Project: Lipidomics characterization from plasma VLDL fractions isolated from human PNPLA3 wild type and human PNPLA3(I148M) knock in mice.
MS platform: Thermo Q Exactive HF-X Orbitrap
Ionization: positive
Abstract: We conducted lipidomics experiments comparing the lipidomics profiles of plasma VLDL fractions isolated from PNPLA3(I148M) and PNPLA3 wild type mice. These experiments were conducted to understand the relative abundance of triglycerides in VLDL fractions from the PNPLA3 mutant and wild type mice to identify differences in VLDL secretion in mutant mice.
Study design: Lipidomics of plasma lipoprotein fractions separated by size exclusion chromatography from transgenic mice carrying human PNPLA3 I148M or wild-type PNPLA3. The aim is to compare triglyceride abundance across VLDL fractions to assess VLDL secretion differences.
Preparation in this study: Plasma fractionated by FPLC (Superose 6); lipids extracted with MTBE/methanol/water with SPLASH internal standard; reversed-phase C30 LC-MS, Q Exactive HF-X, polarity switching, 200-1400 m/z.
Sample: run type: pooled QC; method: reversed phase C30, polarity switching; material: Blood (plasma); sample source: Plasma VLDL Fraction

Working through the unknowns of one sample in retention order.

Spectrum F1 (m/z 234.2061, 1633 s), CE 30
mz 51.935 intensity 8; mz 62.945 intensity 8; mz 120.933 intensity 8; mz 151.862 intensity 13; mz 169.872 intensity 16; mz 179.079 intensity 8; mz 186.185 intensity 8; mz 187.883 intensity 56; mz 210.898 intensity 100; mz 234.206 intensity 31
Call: Reads as inorganic or metal-containing ion. Confidence 0.80. The spectrum may be mixed.

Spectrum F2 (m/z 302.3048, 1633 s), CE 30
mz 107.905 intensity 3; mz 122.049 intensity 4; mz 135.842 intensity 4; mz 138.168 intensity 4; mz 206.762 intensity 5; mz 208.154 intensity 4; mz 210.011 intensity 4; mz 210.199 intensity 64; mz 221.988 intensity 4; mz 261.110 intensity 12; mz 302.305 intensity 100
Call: Ion formula probably C18H40NO2+.

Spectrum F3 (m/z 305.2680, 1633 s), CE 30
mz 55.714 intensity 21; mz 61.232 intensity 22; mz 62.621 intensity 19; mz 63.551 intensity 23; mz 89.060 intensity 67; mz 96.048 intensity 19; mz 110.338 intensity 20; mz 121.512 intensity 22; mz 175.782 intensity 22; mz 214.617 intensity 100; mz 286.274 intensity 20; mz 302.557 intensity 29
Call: Ion formula probably C17H37O4+. Some main peaks are unassigned, so the spectrum may be mixed.

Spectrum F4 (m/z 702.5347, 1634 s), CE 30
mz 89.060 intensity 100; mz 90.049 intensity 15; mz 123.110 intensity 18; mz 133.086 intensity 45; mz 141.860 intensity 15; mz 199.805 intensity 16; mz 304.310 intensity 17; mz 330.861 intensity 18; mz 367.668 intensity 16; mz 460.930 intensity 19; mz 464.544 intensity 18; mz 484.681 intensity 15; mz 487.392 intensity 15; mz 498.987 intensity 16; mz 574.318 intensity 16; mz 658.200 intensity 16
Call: The ion is C35H76NO12+. A better scan would help confirm this.

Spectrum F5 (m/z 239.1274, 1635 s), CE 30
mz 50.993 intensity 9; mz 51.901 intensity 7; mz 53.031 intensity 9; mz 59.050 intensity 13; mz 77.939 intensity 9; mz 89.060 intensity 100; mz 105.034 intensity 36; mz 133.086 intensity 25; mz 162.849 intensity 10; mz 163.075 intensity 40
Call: Likely formula C13H18O4 ([M+H]+, ion C13H19O4+). A better scan would help confirm this. Confidence 0.91. The spectrum may be mixed.
Peaks: 59.050 C3H7O+; 89.060 C4H9O2+; 105.034 C7H5O+; 133.086 C6H13O3+; 163.075 C10H11O2+ (C3H8O2 lost)

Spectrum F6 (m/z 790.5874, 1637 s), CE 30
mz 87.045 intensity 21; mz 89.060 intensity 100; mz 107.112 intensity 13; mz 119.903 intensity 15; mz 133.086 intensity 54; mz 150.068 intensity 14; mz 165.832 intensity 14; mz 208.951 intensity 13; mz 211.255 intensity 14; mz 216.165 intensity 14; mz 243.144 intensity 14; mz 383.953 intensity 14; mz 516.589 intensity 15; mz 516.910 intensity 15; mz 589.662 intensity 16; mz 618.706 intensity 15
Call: Ion formula probably C39H84NO14+. This spectrum alone may not be enough to confirm it. Confidence 0.76.
Possible structures for C39H80O14 [M+NH4]+ (probability): CCCCCCCCCCCCCOCCOCCOCCOCCOCCOCCOCCOCCOCCOCCOCCOCCOCCO (19%); CC(C)CCCCCCCCCCOCCOCCOCCOCCOCCOCCOCCOCCOCCOCCOCCOCCOCCO (3%); something else (78%)
Peaks: 87.045 C4H7O2+; 89.060 C4H9O2+; 133.086 C6H13O3+; 150.068 C9H10O2+•

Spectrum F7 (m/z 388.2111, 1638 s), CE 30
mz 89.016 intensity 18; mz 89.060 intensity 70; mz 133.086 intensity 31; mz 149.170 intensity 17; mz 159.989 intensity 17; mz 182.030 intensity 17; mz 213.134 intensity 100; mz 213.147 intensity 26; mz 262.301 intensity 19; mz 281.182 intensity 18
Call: By mass alone: 133.086 C6H13O3+, 89.060 C4H9O2+. Often a marker: 133.086 (polyethylene glycol unit), 89.060 (polyethylene glycol unit); isomers are possible. No confident formula. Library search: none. The spectrum may be mixed.

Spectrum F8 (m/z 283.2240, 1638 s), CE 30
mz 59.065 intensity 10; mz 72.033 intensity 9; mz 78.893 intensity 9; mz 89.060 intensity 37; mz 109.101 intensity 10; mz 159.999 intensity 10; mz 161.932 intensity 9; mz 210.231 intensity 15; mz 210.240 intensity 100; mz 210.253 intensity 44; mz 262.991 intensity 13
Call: By mass alone: 89.060 C4H9O2+. Often a marker: 89.060 (polyethylene glycol unit); isomers are possible. No confident formula. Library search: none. The spectrum may be mixed.

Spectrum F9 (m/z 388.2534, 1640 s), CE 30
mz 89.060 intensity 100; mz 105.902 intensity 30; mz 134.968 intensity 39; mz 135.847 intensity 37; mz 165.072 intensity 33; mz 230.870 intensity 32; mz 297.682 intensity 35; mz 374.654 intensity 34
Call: [M+NH4]+ of C16H34O9, probably Octaethylene glycol, OCCOCCOCCOCCOCCOCCOCCOCCO. Some main peaks are unassigned, so the spectrum may be mixed. The spectrum may be mixed.

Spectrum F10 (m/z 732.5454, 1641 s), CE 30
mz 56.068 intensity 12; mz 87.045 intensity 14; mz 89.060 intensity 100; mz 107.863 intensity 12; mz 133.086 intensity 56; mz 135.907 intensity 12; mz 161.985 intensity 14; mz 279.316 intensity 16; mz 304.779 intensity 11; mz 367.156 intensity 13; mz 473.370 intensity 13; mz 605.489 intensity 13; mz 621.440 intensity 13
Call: [M+NH4]+ of C36H74O13; a weak lead is CCCCCCCCCCCCOCCOCCOCCOCCOCCOCCOCCOCCOCCOCCOCCOCCO or something close to it. Confidence 0.51.
Possible structures for C36H74O13 [M+NH4]+ (probability): CCCCCCCCCCCCOCCOCCOCCOCCOCCOCCOCCOCCOCCOCCOCCOCCO (38%); CCCCCCCOCCOCCOCCOCCOCCOCCOCCOCCOCCOCCOCCOCCOCCCCC (5%); CCCCCCOCCOCCOCCOCCOCCOCCOCCOCCOCCOCCOCCOCCOCCCCCC (4%); CCCCCCCCOCCOCCOCCOCCOCCOCCOCCOCCOCCOCCOCCOCCOCCCC (4%); something else (49%)
Peaks: 87.045 C4H7O2+; 89.060 C4H9O2+; 133.086 C6H13O3+

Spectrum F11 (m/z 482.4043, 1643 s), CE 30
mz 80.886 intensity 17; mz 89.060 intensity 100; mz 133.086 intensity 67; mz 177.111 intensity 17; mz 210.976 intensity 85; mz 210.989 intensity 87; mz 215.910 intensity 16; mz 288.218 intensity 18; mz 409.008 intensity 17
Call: The ion is C25H56NO7+. A better scan would help confirm this.

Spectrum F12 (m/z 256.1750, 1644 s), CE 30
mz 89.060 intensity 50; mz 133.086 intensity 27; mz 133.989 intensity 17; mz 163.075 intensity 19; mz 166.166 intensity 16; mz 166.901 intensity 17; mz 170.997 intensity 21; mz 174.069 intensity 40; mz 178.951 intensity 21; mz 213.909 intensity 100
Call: The ion is C10H26NO6+. This ion alone may not settle the call. Some main peaks are unassigned, so the spectrum may be mixed. The spectrum may be mixed.

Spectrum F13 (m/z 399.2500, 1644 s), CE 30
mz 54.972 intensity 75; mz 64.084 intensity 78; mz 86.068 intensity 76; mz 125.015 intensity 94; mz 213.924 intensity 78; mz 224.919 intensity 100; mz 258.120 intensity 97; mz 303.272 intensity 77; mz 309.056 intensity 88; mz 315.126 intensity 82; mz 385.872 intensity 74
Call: Ion formula probably C18H40O7P+. Some main peaks are unassigned, so the spectrum may be mixed.

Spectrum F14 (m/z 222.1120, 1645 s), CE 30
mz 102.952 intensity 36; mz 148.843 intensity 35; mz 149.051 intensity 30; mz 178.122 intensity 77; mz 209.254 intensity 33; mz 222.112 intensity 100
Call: Ion formula probably C12H16NO3+.

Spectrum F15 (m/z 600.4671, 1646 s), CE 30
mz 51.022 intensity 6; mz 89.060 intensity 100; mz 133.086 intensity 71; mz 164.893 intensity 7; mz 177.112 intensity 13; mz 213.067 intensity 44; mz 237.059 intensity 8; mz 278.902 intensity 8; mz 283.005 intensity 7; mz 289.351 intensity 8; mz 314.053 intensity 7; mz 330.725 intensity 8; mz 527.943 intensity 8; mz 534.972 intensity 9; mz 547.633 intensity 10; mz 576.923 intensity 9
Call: Likely Polidocanol, CCCCCCCCCCCCOCCOCCOCCOCCOCCOCCOCCOCCOCCO or a close isomer (C30H62O10, [M+NH4]+). Confidence 0.87.
Possible structures for C30H62O10 [M+NH4]+ (probability): Polidocanol, CCCCCCCCCCCCOCCOCCOCCOCCOCCOCCOCCOCCOCCO (87%); something else (13%)
Peaks: 89.060 C4H9O2+; 133.086 C6H13O3+; 177.112 C8H17O4+

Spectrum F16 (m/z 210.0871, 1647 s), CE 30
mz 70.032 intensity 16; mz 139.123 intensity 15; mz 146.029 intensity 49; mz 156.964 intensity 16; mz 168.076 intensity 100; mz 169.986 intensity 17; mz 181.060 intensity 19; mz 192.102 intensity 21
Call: Precursor loses C2H2O to 168.076. No confident formula. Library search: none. The spectrum may be mixed.
